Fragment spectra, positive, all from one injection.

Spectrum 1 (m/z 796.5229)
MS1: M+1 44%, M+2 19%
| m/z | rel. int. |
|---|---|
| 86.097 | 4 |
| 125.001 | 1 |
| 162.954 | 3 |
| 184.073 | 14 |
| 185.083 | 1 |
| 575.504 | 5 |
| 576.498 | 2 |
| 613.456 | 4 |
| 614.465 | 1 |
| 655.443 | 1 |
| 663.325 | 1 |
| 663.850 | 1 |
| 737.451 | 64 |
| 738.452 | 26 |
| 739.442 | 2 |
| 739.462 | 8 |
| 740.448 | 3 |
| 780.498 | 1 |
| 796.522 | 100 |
Tentatively the lipid PC 34:2 (C42H80NO8P, [M+K]+). This ion alone may not settle the call. (p = 0.50). RT = 10.0 min CE 15.

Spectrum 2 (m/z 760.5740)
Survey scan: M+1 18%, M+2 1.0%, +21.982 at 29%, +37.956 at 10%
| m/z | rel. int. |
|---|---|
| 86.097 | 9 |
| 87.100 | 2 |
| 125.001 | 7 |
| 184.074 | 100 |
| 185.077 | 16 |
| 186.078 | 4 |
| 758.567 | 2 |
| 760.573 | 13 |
Tentatively the lipid PC 34:2 (C42H80NO8P, [M+H]+). What was isolated is the M+2 isotope of that ion. (p = 0.50). RT = 10.1 min CE 15.

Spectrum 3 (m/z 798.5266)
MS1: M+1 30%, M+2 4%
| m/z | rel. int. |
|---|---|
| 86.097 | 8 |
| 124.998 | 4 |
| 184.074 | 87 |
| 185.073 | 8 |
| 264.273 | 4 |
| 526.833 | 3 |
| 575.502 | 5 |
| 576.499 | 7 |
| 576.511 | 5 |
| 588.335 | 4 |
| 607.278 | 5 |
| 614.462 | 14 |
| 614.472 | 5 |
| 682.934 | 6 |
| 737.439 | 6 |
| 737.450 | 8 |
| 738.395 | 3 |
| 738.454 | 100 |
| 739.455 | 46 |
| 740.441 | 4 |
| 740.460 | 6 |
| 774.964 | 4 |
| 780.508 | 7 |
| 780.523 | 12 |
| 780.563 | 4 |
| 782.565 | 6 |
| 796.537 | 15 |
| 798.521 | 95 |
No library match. No confident formula. Neutral losses: H2O to 780.523. RT = 10.1 min CE 15.

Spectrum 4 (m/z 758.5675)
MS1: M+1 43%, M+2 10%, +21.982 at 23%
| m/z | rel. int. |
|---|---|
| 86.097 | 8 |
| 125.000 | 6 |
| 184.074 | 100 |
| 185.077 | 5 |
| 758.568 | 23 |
Tentatively the lipid PC 34:2 (C42H80NO8P, [M+H]+). (p = 0.54). RT = 10.1 min CE 15.

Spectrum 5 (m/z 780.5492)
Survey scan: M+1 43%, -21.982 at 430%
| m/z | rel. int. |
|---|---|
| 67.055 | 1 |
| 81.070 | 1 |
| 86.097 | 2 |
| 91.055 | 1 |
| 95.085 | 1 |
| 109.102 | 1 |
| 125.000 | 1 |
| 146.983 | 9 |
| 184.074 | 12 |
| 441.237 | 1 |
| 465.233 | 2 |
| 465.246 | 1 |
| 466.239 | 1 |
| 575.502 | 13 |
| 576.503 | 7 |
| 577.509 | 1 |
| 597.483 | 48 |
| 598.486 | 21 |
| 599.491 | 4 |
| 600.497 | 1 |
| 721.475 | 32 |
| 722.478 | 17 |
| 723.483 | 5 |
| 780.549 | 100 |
Tentatively the lipid PC 34:2 (C42H80NO8P, [M+Na]+). (p = 0.60). RT = 10.2 min CE 15.

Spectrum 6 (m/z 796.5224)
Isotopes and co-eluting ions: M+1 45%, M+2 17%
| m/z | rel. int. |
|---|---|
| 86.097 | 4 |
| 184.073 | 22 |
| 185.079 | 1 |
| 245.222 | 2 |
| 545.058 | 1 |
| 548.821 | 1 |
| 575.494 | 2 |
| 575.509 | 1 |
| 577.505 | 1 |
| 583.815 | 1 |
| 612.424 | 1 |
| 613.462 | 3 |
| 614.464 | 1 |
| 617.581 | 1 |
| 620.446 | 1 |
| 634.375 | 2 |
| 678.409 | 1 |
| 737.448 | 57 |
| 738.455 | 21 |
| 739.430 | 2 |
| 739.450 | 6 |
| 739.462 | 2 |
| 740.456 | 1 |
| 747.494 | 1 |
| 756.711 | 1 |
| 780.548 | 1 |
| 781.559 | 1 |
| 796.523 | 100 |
The ion is C42H80KNO8P+. This ion alone may not settle the call. RT = 10.2 min CE 15.

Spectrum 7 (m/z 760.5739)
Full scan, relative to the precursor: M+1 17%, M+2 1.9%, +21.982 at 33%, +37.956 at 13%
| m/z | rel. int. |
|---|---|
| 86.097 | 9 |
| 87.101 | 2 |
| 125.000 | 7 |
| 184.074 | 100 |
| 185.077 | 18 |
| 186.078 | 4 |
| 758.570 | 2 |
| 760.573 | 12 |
Tentatively the lipid PC 34:2 (C42H80NO8P, [M+H]+). What was isolated is the M+2 isotope of that ion. (p = 0.50). RT = 10.2 min CE 15.

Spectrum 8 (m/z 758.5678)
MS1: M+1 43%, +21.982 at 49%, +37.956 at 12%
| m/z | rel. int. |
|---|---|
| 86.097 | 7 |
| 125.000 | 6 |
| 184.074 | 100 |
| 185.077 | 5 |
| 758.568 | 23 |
Tentatively the lipid PC 34:2 (C42H80NO8P, [M+H]+). (p = 0.54). RT = 10.3 min CE 15.

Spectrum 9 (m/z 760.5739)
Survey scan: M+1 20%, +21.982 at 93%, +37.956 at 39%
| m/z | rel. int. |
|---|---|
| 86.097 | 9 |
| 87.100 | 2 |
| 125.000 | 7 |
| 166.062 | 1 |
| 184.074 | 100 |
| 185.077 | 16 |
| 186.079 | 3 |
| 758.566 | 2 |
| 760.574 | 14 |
Tentatively the lipid PC 34:2 (C42H80NO8P, [M+H]+). What was isolated is the M+2 isotope of that ion. (p = 0.50). RT = 10.3 min CE 15.

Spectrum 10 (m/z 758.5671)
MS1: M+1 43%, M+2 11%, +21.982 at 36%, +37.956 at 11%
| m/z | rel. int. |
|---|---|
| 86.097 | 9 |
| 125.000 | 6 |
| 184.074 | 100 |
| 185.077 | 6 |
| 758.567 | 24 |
Tentatively the lipid PC 34:2 (C42H80NO8P, [M+H]+). (p = 0.54). RT = 10.4 min CE 15.

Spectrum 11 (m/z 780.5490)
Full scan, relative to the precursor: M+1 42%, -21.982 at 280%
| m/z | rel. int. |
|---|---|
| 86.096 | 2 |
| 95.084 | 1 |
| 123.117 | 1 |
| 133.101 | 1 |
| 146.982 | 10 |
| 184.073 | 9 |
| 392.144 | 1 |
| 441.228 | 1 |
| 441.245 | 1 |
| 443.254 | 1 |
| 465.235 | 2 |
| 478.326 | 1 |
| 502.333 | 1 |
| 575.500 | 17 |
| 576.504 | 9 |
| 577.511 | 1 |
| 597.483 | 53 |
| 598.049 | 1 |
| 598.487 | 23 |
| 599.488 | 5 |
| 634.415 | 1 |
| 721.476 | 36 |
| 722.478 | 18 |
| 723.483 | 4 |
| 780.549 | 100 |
Tentatively the lipid PC 34:2 (C42H80NO8P, [M+Na]+). (p = 0.60). RT = 10.4 min CE 15.

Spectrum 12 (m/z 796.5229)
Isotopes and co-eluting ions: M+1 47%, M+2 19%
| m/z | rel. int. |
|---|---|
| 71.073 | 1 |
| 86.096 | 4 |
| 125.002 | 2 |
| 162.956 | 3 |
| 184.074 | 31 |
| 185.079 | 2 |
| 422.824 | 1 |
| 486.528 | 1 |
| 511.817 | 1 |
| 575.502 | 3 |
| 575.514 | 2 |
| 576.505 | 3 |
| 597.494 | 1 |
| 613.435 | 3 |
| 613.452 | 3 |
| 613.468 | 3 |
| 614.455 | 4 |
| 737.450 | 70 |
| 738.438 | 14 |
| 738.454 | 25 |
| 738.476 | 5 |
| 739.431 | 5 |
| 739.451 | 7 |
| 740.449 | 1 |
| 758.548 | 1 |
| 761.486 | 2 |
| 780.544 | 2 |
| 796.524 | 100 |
Likely the lipid PC 34:2 (C42H80NO8P, [M+K]+). This ion alone may not settle the call. (p = 0.84). RT = 10.4 min CE 15.

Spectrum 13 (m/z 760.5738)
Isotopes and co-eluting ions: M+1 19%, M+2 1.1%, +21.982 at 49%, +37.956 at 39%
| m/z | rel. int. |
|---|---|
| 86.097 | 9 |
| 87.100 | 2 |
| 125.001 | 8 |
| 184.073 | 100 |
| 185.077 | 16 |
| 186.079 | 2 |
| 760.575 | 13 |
Likely the lipid PC 34:2 (C42H80NO8P, [M+H]+). What was isolated is the M+2 isotope of that ion. (p = 0.85). RT = 10.5 min CE 15.

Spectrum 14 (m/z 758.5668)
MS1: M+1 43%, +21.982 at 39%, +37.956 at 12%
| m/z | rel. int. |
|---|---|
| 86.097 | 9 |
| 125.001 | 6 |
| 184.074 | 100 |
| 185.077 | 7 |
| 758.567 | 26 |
Tentatively the lipid PC 34:2 (C42H80NO8P, [M+H]+). (p = 0.54). RT = 10.5 min CE 15.

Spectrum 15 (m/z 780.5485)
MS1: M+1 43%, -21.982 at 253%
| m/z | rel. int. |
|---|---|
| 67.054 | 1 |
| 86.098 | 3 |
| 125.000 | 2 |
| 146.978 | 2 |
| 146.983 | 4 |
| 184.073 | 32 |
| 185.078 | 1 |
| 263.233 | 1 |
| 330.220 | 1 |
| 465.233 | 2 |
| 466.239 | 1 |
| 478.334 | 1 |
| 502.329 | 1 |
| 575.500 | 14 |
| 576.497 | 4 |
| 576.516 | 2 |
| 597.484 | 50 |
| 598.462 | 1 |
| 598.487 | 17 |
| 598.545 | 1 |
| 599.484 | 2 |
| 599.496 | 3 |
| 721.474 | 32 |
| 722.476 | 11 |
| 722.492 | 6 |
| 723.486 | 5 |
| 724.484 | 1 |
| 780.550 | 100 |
Tentatively the lipid PC 34:2 (C42H80NO8P, [M+Na]+). (p = 0.58). RT = 10.6 min CE 15.

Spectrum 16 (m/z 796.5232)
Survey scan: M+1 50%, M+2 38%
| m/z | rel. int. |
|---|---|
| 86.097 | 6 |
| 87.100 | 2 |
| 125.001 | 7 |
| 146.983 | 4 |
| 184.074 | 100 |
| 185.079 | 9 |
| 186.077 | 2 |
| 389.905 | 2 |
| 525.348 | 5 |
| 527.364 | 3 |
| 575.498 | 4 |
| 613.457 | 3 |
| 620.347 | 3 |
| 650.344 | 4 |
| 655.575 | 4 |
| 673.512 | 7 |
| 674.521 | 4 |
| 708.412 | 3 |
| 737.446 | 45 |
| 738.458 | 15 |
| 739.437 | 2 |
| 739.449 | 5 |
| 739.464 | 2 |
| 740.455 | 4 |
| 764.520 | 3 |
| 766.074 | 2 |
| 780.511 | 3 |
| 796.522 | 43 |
Ion formula probably C42H80KNO8P+. (p = 0.50). RT = 10.6 min CE 15.

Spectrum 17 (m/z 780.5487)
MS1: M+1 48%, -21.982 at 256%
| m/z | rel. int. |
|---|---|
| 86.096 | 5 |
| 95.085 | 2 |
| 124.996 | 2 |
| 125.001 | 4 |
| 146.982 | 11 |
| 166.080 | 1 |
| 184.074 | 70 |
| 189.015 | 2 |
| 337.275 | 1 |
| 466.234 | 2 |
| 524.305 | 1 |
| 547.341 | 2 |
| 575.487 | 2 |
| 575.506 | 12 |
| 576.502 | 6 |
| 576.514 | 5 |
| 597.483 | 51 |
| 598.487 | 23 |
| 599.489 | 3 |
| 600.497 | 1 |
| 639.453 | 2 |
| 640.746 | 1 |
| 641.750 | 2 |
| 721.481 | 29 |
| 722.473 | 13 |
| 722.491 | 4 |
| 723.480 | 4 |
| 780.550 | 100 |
Ion formula probably C42H80NNaO8P+. Class: Glycerophospholipids. (p = 0.62). RT = 10.7 min CE 15.

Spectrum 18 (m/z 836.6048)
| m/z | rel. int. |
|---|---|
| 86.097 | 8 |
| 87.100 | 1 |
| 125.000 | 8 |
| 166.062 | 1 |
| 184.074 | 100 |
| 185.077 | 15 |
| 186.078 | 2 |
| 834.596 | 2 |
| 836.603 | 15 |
Likely the lipid PC 40:6 (C48H84NO8P, [M+H]+). What was isolated is the M+2 isotope of that ion. (p = 0.88). RT = 10.7 min CE 15.

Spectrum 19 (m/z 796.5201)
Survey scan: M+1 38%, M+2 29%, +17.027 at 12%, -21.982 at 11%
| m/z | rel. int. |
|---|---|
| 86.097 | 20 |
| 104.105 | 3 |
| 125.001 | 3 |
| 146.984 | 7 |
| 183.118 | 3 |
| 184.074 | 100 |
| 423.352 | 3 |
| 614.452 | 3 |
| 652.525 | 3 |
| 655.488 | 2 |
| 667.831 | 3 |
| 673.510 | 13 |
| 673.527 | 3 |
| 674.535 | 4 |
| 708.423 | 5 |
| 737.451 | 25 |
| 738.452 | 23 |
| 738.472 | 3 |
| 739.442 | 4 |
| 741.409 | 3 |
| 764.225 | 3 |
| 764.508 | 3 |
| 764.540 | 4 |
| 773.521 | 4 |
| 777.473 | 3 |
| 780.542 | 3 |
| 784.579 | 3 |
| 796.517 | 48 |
Likely the lipid PC 34:2 (C42H80NO8P, [M+K]+). This ion alone may not settle the call. (p = 0.77). RT = 10.8 min CE 15.

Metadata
Acquired on: Waters SYNAPT G2-S
